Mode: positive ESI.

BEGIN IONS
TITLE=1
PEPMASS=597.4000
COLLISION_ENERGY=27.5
55.0552 309 C4H7+
67.0551 273 C5H7+
69.0707 480 C5H9+
79.0551 230 C6H7+
81.0706 394 C6H9+
83.0863 317 C6H11+
93.0705 297 C7H9+
95.0863 310 C7H11+
107.0861 255 C8H11+
111.0083 412 C5H3O3+
121.1016 245 C9H13+
139.0392 383 C7H7O3+
251.1646 375 C15H23O3+
265.1801 332 C16H25O3+
279.1595 989 C16H23O4+
293.1747 999 C17H25O4+
307.1907 620 C18H27O4+
579.3918 383 C33H55O8+
END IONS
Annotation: Best ion formula, uncertain: C33H57O9+.

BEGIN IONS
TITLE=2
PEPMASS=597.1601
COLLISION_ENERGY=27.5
71.0499 166 C4H7O+
85.0291 163 C4H5O2+
95.0496 44 C6H7O+
123.0444 246 C7H7O2+
165.0549 92 C9H9O3+
287.0550 999 C15H11O6+
339.0508 43 C18H11O7+
END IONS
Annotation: Ion C30H29O13+, likely [M+H]+ of C30H28O13; structure open.

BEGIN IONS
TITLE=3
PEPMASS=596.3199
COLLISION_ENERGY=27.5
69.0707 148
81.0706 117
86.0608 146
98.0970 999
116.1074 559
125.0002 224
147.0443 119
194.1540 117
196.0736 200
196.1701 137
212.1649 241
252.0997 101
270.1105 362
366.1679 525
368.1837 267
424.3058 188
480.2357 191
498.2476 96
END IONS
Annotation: By mass alone: 116.1074 C6H14NO+, 98.0970 C6H12N+. Tentative formulas, best first: C27H51NO11P+ (82% of fragment height); C32H47NNaO8+ (80% of fragment height).

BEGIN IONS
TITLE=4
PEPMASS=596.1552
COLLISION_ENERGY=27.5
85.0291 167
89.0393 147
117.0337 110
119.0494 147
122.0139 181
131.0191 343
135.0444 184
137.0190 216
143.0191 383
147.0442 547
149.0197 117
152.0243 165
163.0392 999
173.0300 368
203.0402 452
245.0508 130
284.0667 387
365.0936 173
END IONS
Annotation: By mass alone: 89.0393 C7H5+, 85.0291 C4H5O2+.

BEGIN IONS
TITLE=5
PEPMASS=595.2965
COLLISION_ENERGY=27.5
71.0501 113 C4H7O+
85.0291 165 C4H5O2+
95.0861 60 C7H11+
107.0861 136 C8H11+
109.1018 92 C8H13+
119.0497 74 C8H7O+
119.0864 63 C9H11+
121.1015 57 C9H13+
135.1169 95 C10H15+
145.1012 59 C11H13+
147.0443 298 C9H7O2+
147.1171 132 C11H15+
153.1274 68 C10H17O+
189.1643 91 C14H21+
217.1593 69 C15H21O+
235.1698 159 C15H23O2+
253.1796 175 C15H25O3+
287.0554 999 C15H11O6+
END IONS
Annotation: Best ion formula, uncertain: C27H47O14+.

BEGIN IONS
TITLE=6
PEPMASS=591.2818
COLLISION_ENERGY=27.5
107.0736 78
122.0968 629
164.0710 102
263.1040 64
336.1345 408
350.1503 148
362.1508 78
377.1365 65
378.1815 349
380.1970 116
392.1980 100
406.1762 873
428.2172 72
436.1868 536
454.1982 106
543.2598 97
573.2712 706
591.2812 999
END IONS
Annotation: By mass alone: 122.0968 C8H12N+. Tentative formulas, best first: C32H39N4O7+ (93% of fragment height).

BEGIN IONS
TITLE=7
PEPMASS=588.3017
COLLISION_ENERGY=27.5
55.0551 547 C4H7+
81.0707 292 C6H9+
97.1018 999 C7H13+
121.1015 561 C9H13+
125.0599 622 C7H9O2+
177.0910 267 C11H13O2+
215.1429 399 C15H19O+
231.1381 632 C15H19O2+
233.1536 407 C15H21O2+
275.1646 594 C17H23O3+
293.1752 772 C17H25O4+
295.1898 302
303.1592 338 C18H23O4+
305.1737 272
319.1559 300 C18H23O5+
337.1640 823
339.1807 653 C18H27O6+
355.1756 631 C18H27O7+
END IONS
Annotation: Best ion formula, uncertain: C28H46NO12+.

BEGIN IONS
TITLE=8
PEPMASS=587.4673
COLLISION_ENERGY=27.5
55.0551 266 C4H7+
67.0551 622 C5H7+
69.0707 241 C5H9+
79.0549 341 C6H7+
81.0706 641 C6H9+
91.0548 245 C7H7+
93.0705 471 C7H9+
95.0861 545 C7H11+
105.0703 278 C8H9+
107.0860 255 C8H11+
109.1016 202 C8H13+
119.0859 296 C9H11+
121.1016 253 C9H13+
131.0854 186 C10H11+
133.1014 207 C10H13+
135.1168 190 C10H15+
145.1011 164 C11H13+
587.4670 999 precursor
END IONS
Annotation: Best ion formula, uncertain: C37H63O5+.

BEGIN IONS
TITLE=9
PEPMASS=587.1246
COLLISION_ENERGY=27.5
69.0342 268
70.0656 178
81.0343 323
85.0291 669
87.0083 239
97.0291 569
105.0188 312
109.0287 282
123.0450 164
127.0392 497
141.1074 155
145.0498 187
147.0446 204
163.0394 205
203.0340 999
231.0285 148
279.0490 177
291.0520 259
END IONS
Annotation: By mass alone: 145.0498 C6H9O4+, 127.0392 C6H7O3+, 109.0287 C6H5O2+, 105.0188 C3H5O4+, 97.0291 C5H5O2+, 87.0083 C3H3O3+, 85.0291 C4H5O2+, 70.0656 C4H8N+.

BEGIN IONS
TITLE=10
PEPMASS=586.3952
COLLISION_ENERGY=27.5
67.0551 571 C5H7+
79.0551 581 C6H7+
81.0706 734 C6H9+
91.0549 639 C7H7+
93.0703 999 C7H9+
95.0491 350 C6H7O+
95.0861 527 C7H11+
104.1076 706
105.0703 584 C8H9+
107.0860 409 C8H11+
119.0862 674 C9H11+
121.1016 413 C9H13+
131.0858 598 C10H11+
133.1012 420 C10H13+
149.0605 366 C9H9O2+
269.2266 715 C20H29+
287.2364 783
379.2874 434
END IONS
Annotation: Best ion formula, uncertain: C31H56NO9+. This spectrum alone may not be enough to confirm it.

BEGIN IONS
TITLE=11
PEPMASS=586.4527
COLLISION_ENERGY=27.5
55.0552 44 C4H7+
57.0708 381 C4H9+
69.0707 55 C5H9+
71.0863 259 C5H11+
73.0656 75 C4H9O+
83.0862 44 C6H11+
85.1019 224 C6H13+
87.0448 59 C4H7O2+
89.0604 999 C4H9O2+
93.0708 41 C7H9+
105.0703 55 C8H9+
119.0862 41 C9H11+
133.0862 477 C6H13O3+
177.1123 202 C8H17O4+
221.1387 57 C10H21O5+
243.2327 108 C15H31O2+
415.2542 49 C18H39O10+
569.4286 47 C29H61O10+
END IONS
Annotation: Tentatively CCCCCCCCCCCOCCOCCOCCOCCOCCOCCOCCOCCOCCO or a related isomer (C29H60O10, [M+NH4]+). Class: Organooxygen compounds.
Ranked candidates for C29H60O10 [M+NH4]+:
- CCCCCCCCCCCOCCOCCOCCOCCOCCOCCOCCOCCOCCO 0.61
- other 0.39

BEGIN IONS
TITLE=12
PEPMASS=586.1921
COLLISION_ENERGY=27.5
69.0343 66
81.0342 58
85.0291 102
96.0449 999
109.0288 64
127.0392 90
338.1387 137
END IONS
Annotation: By mass alone: 127.0392 C6H7O3+, 109.0288 C6H5O2+, 96.0449 C5H6NO+, 85.0291 C4H5O2+, 81.0342 C5H5O+.

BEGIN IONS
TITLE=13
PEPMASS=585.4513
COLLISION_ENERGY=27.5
55.0551 159 C4H7+
67.0551 469 C5H7+
69.0707 184 C5H9+
79.0549 316 C6H7+
81.0706 527 C6H9+
91.0548 234 C7H7+
93.0705 352 C7H9+
95.0861 409 C7H11+
105.0703 247 C8H9+
107.0860 220 C8H11+
109.1016 215 C8H13+
119.0858 252 C9H11+
121.1014 213 C9H13+
131.0857 206 C10H11+
133.1013 225 C10H13+
145.1012 185 C11H13+
147.1169 178 C11H15+
585.4515 999 precursor
END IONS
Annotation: Best ion formula, uncertain: C37H61O5+.

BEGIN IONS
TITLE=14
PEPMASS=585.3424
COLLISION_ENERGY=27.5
67.0551 721 C5H7+
79.0550 908 C6H7+
81.0343 384 C5H5O+
81.0706 594 C6H9+
91.0549 965 C7H7+
93.0705 721 C7H9+
95.0498 333 C6H7O+
95.0861 343 C7H11+
105.0704 699 C8H9+
117.0703 408 C9H9+
119.0859 352 C9H11+
129.0702 447 C10H9+
131.0857 299 C10H11+
281.1747 294 C16H25O4+
287.1642 999 C18H23O3+
361.2012 310 C21H29O5+
567.3316 304
585.3416 414 precursor
END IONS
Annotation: Best ion formula, uncertain: C34H49O8+.

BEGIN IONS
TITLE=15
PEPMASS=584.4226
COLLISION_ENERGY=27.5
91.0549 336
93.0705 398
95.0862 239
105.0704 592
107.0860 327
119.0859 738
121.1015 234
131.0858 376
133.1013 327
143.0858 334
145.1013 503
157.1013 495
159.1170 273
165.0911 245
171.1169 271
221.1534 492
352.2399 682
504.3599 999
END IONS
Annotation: By mass alone: 171.1169 C13H15+, 159.1170 C12H15+, 157.1013 C12H13+, 145.1013 C11H13+, 143.0858 C11H11+, 133.1013 C10H13+, 131.0858 C10H11+, 121.1015 C9H13+, 119.0859 C9H11+, 107.0860 C8H11+, 105.0704 C8H9+, 95.0862 C7H11+, 93.0705 C7H9+, 91.0549 C7H7+.

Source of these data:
Organism listed for the study: Nephrolepis auriculata
Instrument: Q Exactive
Data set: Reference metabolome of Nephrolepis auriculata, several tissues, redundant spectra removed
